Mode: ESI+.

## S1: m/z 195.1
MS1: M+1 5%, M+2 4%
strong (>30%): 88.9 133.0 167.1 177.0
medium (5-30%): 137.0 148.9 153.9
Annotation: Best ion formula, uncertain: C8H11N4O2+. This spectrum alone may not be enough to confirm it. Eluted at 1353 s. Energy setting: 35.

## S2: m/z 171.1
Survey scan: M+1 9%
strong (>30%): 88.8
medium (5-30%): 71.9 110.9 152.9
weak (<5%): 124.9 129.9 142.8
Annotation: Best ion formula, uncertain: C9H19N2O+. This spectrum alone may not be enough to confirm it. Eluted at 1355 s. Energy setting: 35.

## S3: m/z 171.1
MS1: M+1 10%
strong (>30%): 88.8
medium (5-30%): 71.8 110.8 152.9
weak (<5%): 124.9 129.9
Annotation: Best ion formula, uncertain: C9H19N2O+. This spectrum alone may not be enough to confirm it. Eluted at 1357 s. Energy setting: 35.

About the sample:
Study organism: Solanum lycopersicum
Acquired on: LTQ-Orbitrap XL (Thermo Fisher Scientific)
Run details: organism: Solanum lycopersicum; dev stage: stage 1 fruit; tissue: fruit; isolate: KTP001
Project: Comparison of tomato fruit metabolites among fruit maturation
